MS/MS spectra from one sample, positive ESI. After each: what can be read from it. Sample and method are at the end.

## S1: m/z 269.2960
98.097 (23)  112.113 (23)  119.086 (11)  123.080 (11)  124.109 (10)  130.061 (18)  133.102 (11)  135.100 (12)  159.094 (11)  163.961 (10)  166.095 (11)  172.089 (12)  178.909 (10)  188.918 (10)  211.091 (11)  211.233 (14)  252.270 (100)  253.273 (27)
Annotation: Tentative composition C17H37N2+. Retention 4.5 min.

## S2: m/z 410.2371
119.083 (18)[C9H11+]  121.101 (16)[C9H13+]  126.023 (100)[C2H8NO3S+]  131.085 (17)[C10H11+]  135.116 (28)[C10H15+]  145.104 (20)[C8H17S+]  146.108 (15)  147.115 (21)[C11H15+]  157.104 (21)[C9H17S+]  159.117 (15)[C12H15+]  163.145 (19)  175.152 (19)[C10H23S+]  194.050 (16)[C6H12NO4S+]  197.128 (16)  215.148 (32)[C12H23OS+]  225.164 (15)  267.215 (21)[C17H31S+]  285.222 (17)
Annotation: Probably FA 20:5 amide of taurine, C22H35NO4S, as [M+H]+. (p = 0.82). Retention 6.1 min.

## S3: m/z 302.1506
100.995 (18)  112.090 (17)  113.059 (17)[C6H9O2+]  114.053 (26)[C5H8NO2+]  116.071 (15)[C5H10NO2+]  130.064 (31)[C9H8N+]  132.081 (54)[C9H10N+]  135.086 (16)  142.065 (22)[C10H8N+]  143.081 (16)[C6H11N2O2+]  144.083 (29)  155.942 (15)  158.084 (18)  159.092 (100)[C10H11N2+]  160.068 (18)  160.096 (27)  170.058 (57)[C11H8NO+]  171.075 (18)[C7H11N2O3+]
Annotation: Tentatively trp-pro, NC(Cc1c[nH]c2ccccc12)C(=O)N1CCCC1C(=O)O or a related isomer (C16H19N3O3, [M+H]+). (p = 0.69). Retention 3.1 min.
Ranked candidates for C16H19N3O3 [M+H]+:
trp-pro, NC(Cc1c[nH]c2ccccc12)C(=O)N1CCCC1C(=O)O 0.43
NC(Cc1cc2ccccc2[nH]1)C(=O)N1CCCC1C(=O)O 0.04
something else 0.53

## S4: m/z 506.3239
88.887 (10)  104.107 (100)[C5H14NO+]  117.058 (10)  125.000 (16)[C2H6O4P+]  141.070 (9)[C11H9+]  168.080 (16)[C12H10N+]  184.075 (93)[C12H10NO+]  185.078 (9)  196.072 (9)[C6H15NO4P+]  212.058 (9)  236.938 (10)  258.103 (10)  282.907 (10)  382.277 (10)  443.207 (16)  446.239 (12)  461.219 (20)  506.318 (14)[C25H49NO7P+ precursor]
Annotation: Tentative composition C25H49NO7P+. (p = 0.60). Retention 5.9 min.

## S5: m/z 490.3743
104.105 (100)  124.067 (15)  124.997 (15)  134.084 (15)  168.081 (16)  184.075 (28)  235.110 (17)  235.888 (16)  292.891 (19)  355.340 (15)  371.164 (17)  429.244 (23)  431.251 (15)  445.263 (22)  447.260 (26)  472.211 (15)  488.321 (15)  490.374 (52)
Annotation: Tentative composition C26H52NO7+. This scan alone may not settle the call. Some main peaks are unassigned, so the spectrum may be mixed. Retention 6.4 min.

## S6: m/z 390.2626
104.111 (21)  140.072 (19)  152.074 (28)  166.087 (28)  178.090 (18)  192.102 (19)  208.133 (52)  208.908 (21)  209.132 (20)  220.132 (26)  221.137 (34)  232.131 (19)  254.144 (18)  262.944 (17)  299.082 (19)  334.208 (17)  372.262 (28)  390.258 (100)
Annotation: Tentative composition C23H36NO4+. Retention 6.7 min.

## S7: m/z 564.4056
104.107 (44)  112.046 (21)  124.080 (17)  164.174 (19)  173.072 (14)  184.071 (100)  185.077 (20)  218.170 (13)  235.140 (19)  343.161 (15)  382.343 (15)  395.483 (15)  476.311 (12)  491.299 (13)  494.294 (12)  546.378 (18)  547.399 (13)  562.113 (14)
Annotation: Ion formula C29H59NO7P+; adduct and structure open. This scan alone may not settle the call. Retention 7.3 min.

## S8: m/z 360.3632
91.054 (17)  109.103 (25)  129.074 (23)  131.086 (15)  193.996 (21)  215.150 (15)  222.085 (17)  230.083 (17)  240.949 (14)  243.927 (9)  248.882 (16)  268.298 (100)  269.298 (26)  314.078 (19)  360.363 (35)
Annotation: Tentatively Cetalkonium, CCCCCCCCCCCCCCCC[N+](C)(C)Cc1ccccc1 or a related isomer (C25H46N, [M]+). Some main peaks are unassigned, so the spectrum may be mixed. Retention 7.1 min.

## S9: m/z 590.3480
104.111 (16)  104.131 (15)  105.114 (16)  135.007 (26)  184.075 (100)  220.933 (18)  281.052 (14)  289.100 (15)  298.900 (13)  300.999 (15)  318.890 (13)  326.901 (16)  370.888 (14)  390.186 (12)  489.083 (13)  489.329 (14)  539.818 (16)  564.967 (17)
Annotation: Tentative composition C29H53NO9P+. This scan alone may not settle the call. Retention 5.2 min.

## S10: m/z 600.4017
104.110 (54)  109.101 (14)[C8H13+]  133.086 (15)  133.102 (16)[C10H13+]  146.982 (14)  220.927 (15)  226.958 (21)  262.927 (27)  347.191 (15)  353.153 (14)  395.372 (16)  481.293 (15)  484.126 (18)  513.107 (16)  541.327 (100)[C27H51NaO7P+ (C3H9N lost)]  542.320 (28)[C26H50NNaO7P+ (C4H10 lost)]  581.385 (20)  585.341 (15)
Annotation: A weak lead: LPC 22:1, C30H60NO7P, [M+Na]+. This ion alone may not settle the call. (p = 0.65). Retention 7.6 min.

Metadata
Organism listed for the study: Scleractinia
MS platform: maXis
Preparation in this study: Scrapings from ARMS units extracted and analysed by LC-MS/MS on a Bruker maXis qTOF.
Method: maXis qTOF LC-MS
Material: ARMS unit scrapings
Setting: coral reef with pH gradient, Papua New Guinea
Project: Papua New Guinea pH gradient ARMS
Repository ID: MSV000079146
